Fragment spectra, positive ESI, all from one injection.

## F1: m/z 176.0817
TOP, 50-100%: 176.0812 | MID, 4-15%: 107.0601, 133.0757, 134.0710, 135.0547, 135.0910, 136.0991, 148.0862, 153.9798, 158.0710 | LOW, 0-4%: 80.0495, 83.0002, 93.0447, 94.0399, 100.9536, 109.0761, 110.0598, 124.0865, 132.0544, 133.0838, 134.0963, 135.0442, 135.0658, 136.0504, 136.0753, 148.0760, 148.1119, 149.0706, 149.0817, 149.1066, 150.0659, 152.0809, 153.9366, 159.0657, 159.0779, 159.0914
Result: Ion formula C9H10N3O+; adduct and structure open. Estimated probability 0.99. RT 11.8 min.
Fragment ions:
- 176.0812 = C9H10N3O+ precursor
- 158.0710 = C9H8N3+ loss of H2O
- 150.0659 = C7H8N3O+ loss of C2H2
- 149.0706 = C8H9N2O+ loss of HCN
- 148.0862 = C8H10N3+ loss of CO
- 136.0753 = C8H10NO+ loss of CN2
- 136.0504 = C6H6N3O+ loss of C3H4
- 135.0547 = C7H7N2O+ loss of C2H3N
- 134.0710 = C7H8N3+ loss of C2H2O
- 133.0757 = C8H9N2+ loss of HNCO
- 110.0598 = C6H8NO+ loss of C3H2N2
- 109.0761 = C6H9N2+ loss of C3HNO
- 107.0601 = C6H7N2+ loss of C3H3NO
- 94.0399 = C4H4N3+ loss of C5H6O
- 93.0447 = C5H5N2+ loss of C4H5NO
- 80.0495 = C5H6N+ loss of C4H4N2O

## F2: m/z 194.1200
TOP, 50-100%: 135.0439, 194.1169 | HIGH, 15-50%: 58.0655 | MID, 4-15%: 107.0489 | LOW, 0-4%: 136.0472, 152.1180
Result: C11H16NO2+; most likely C11H15NO2 as [M+H]+. No structure assigned. Estimated probability 0.87. RT 11.8 min.
Fragment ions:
- 194.1169 = C11H16NO2+ precursor
- 135.0439 = C8H7O2+ loss of C3H9N
- 107.0489 = C7H7O+ loss of C4H9NO
- 58.0655 = C3H8N+

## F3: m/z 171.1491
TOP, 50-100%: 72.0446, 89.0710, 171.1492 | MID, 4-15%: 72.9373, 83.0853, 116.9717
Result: Tentatively 3-Cyclohexyl-1,1-dimethylurea, CN(C)C(=O)NC1CCCCC1 (C9H18N2O, [M+H]+). Estimated probability 0.66. RT 11.7 min.
Structure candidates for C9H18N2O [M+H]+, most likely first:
- 3-Cyclohexyl-1,1-dimethylurea, CN(C)C(=O)NC1CCCCC1: 0.66
- not listed: 0.34
Fragment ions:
- 171.1492 = C9H19N2O+ precursor
- 89.0710 = C3H9N2O+ loss of C6H10
- 83.0853 = C6H11+ loss of C3H8N2O
- 72.0446 = C3H6NO+ loss of C6H13N

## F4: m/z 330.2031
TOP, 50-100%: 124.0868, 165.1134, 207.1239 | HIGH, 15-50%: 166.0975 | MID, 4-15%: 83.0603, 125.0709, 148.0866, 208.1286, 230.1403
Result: Ranked ion formulas (unconfirmed): C16H24N7O+, score 0.13. Low-mass fragments fit 166.0975 C8H12N3O+, 165.1134 C8H13N4+, 125.0709 C6H9N2O+, 124.0868 C6H10N3+, 83.0603 C4H7N2+. RT 11.8 min.

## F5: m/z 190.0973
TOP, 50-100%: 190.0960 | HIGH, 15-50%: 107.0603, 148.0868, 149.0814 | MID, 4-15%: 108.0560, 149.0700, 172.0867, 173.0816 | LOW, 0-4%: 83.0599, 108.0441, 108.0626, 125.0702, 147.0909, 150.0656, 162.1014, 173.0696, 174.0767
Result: C10H12N3O+; most likely C10H11N3O as [M+H]+. No structure assigned. Estimated probability 0.79. RT 11.8 min.
Structure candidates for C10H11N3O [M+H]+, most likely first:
- Cc1cc(C)n2c(=O)cc(C)nc2n1 (in silico): 0.10
- not listed: 0.90
Fragment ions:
- 190.0960 = C10H12N3O+ precursor
- 172.0867 = C10H10N3+ loss of H2O
- 150.0656 = C7H8N3O+ loss of C3H4
- 149.0700 = C8H9N2O+ loss of C2H3N
- 148.0868 = C8H10N3+ loss of C2H2O
- 147.0909 = C9H11N2+ loss of HNCO
- 125.0702 = C6H9N2O+ loss of C4H3N
- 108.0560 = C5H6N3+ loss of C5H6O
- 108.0441 = C6H6NO+ loss of C4H6N2
- 107.0603 = C6H7N2+ loss of C4H5NO
- 83.0599 = C4H7N2+

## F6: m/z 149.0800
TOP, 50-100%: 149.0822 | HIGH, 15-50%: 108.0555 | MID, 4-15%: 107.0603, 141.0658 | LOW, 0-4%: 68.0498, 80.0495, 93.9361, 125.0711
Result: Low-mass fragments fit 80.0495 C5H6N+, 68.0498 C4H6N+. RT 11.7 min.

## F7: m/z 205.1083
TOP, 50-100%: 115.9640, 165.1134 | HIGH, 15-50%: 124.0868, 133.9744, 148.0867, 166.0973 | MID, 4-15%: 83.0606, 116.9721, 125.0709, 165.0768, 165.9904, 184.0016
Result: Tentative composition C10H13N4O+. Another ion of the same compound would help confirm this. Estimated probability 0.84. RT 11.7 min.
Fragment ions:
- 166.0973 = C8H12N3O+ loss of C2HN
- 165.0768 = C7H9N4O+ loss of C3H4
- 148.0867 = C8H10N3+ loss of C2H3NO
- 125.0709 = C6H9N2O+ loss of C4H4N2
- 124.0868 = C6H10N3+ loss of C4H3NO
- 83.0606 = C4H7N2+

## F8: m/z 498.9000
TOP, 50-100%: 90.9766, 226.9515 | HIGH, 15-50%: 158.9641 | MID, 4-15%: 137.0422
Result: Probably not a sample metabolite as such: salt cluster ion, C7H3O10F6Na6+. Estimated probability 0.96. RT 11.8 min.

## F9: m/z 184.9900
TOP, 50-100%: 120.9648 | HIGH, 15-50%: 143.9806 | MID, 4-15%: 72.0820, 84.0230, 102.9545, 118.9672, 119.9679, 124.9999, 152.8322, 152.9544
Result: Likely inorganic or metal-containing ion. Estimated probability 0.80. RT 11.7 min.

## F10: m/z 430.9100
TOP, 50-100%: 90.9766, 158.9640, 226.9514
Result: Likely inorganic or metal-containing ion. Estimated probability 0.80. RT 11.8 min.

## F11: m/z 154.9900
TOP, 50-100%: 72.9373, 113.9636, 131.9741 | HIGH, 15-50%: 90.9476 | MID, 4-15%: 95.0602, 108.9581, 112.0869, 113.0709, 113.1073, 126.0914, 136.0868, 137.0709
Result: Likely inorganic or metal-containing ion. Estimated probability 0.80. RT 11.8 min.

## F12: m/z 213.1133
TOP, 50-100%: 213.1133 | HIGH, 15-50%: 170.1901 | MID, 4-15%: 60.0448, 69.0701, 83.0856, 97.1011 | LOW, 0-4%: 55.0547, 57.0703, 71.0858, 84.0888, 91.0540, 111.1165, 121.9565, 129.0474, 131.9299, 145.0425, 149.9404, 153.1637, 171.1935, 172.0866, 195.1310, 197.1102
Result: Likely inorganic or metal-containing ion. A better scan would help confirm this. Estimated probability 0.78. RT 11.8 min.

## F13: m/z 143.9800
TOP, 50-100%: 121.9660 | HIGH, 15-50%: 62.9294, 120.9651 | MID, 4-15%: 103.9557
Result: Likely inorganic or metal-containing ion. Estimated probability 0.80. RT 11.6 min.

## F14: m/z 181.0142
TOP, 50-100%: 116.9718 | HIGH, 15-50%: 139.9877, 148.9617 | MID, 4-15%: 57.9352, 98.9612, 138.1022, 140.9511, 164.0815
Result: Likely inorganic or metal-containing ion. Estimated probability 0.80. RT 11.7 min.

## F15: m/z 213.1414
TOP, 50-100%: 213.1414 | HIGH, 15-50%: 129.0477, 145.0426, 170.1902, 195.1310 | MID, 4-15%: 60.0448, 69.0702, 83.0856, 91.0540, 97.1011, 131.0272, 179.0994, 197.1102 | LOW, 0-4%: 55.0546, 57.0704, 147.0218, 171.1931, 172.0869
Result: Precursor loses H2O to 195.1310. Low-mass fragments fit 97.1011 C7H13+, 83.0856 C6H11+, 69.0702 C5H9+, 55.0546 C4H7+. RT 11.8 min.

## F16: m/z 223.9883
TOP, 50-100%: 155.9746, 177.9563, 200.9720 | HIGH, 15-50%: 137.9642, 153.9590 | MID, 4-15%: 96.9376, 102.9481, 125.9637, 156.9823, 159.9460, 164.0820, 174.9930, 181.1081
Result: Likely inorganic or metal-containing ion. Estimated probability 0.80. RT 11.7 min.

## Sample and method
Sample origin: Homo sapiens
Mass spectrometer: Q Exactive
Clinical group: sleep deprivation
Time: Visit2
Sampling clock time: 17:20
Method: C18 positive mode Q Exactive
Material: blood plasma
Extract: methanol-water (4:1)
Dataset: ONR Primary - Human-Plasma
Keywords: GNPS, metabolomics, sleep, humans
Accession: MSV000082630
